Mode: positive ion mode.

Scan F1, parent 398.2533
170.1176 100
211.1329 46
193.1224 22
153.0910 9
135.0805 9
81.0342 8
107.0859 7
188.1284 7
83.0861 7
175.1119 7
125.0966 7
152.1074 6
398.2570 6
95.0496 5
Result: Ion formula probably C21H36NO6+. Confidence 0.88. Observed at 4.3 min.
Peak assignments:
- m/z 81.0342 C5H5O+
- m/z 83.0861 C6H11+
- m/z 95.0496 C6H7O+
- m/z 107.0859 C8H11+
- m/z 125.0966 C8H13O+
- m/z 135.0805 C9H11O+
- m/z 152.1074 C9H14NO+
- m/z 153.0910 C9H13O2+
- m/z 170.1176 C9H16NO2+
- m/z 175.1119 C12H15O+
- m/z 188.1284 C9H18NO3+
- m/z 193.1224 C12H17O2+
- m/z 211.1329 C12H19O3+
- m/z 398.2570 C21H36NO6+ (precursor)

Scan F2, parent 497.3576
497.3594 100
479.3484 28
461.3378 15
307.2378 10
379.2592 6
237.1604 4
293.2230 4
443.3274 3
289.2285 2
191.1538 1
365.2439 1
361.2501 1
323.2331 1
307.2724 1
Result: C27H49N2O6+; most likely C27H48N2O6 as [M+H]+. No structure assigned. Confidence 0.70. Observed at 4.3 min.
Peak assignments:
- m/z 191.1538 C12H19N2+
- m/z 237.1604 C13H21N2O2+
- m/z 289.2285 C18H29N2O+
- m/z 293.2230 C17H29N2O2+
- m/z 365.2439 C20H33N2O4+
- m/z 379.2592 C21H35N2O4+
- m/z 443.3274 C27H43N2O3+
- m/z 461.3378 C27H45N2O4+
- m/z 479.3484 C27H47N2O5+
- m/z 497.3594 C27H49N2O6+ (precursor)

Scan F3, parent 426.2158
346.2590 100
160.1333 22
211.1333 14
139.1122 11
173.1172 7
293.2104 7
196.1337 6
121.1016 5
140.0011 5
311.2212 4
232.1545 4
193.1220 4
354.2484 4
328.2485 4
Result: Formula candidates: C18H36NO8S+ (81% of fragment height). Under C18H36NO8S+: fragment formulas: 346.2590 C18H36NO5+, 211.1333 C12H19O3+, 196.1337 C11H18NO2+, 173.1172 C9H17O3+, 160.1333 C8H18NO2+, 139.1122 C9H15O+. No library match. Observed at 4.4 min.

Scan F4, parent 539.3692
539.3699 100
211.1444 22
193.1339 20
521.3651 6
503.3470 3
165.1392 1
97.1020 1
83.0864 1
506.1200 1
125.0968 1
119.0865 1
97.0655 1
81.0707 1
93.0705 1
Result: Ion formula probably C29H51N2O7+. This scan alone may not settle the call. Confidence 0.84. Observed at 4.5 min.
Peak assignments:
- m/z 83.0864 C6H11+
- m/z 97.1020 C7H13+
- m/z 165.1392 C10H17N2+
- m/z 193.1339 C11H17N2O+
- m/z 211.1444 C11H19N2O2+
- m/z 539.3699 C29H51N2O7+ (precursor)

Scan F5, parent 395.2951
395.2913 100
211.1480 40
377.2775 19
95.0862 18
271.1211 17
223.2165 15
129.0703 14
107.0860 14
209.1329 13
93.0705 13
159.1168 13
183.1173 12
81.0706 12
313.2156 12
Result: Low-mass fragments fit 159.1168 C12H15+, 129.0703 C10H9+, 107.0860 C8H11+, 95.0862 C7H11+, 93.0705 C7H9+, 81.0706 C6H9+. No confident formula. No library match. Observed at 4.5 min.

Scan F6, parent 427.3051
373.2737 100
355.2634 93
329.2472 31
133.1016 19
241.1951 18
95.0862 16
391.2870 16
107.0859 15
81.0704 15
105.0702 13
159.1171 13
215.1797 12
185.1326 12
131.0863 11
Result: Ion formula probably C24H43O6+. Confidence 0.63. Observed at 4.6 min.
Possible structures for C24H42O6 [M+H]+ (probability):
- CC(CCC(O)(O)O)C1CCC2C3C(O)CC4CC(O)CCC4(C)C3CC(O)C12C: 0.21
- none of these: 0.79
Peak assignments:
- m/z 81.0704 C6H9+
- m/z 95.0862 C7H11+
- m/z 105.0702 C8H9+
- m/z 107.0859 C8H11+
- m/z 131.0863 C10H11+
- m/z 159.1171 C12H15+
- m/z 185.1326 C14H17+
- m/z 215.1797 C16H23+
- m/z 355.2634 C24H35O2+
- m/z 373.2737 C24H37O3+

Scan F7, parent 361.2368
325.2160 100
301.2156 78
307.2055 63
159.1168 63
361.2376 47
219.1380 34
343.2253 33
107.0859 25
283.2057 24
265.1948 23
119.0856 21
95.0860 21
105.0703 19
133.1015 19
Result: Ion formula C22H33O4+; adduct and structure open. Confidence 0.99. Observed at 4.9 min.
Peak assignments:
- m/z 95.0860 C7H11+
- m/z 105.0703 C8H9+
- m/z 107.0859 C8H11+
- m/z 119.0856 C9H11+
- m/z 159.1168 C12H15+
- m/z 219.1380 C14H19O2+
- m/z 283.2057 C20H27O+
- m/z 361.2376 C22H33O4+ (precursor)

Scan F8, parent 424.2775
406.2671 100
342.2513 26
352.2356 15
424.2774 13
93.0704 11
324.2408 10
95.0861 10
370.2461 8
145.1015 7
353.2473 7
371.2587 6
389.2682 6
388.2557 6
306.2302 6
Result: Ion formula C24H39O6+; adduct and structure open. The selected precursor is its M+1 isotope peak. Observed at 5.1 min.

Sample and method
Organism: Mus musculus
Acquired on: Q Exactive
Material: feces
Diet phase: returned to normal diet
Health: healthy
Extract: methanol-water (4:1)
Method: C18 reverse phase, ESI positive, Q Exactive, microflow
Treatment: iron-supplemented diet (0.6% Fe)
Time: day 26
Dataset: 09182020 Mouse diet study microflow
Keywords: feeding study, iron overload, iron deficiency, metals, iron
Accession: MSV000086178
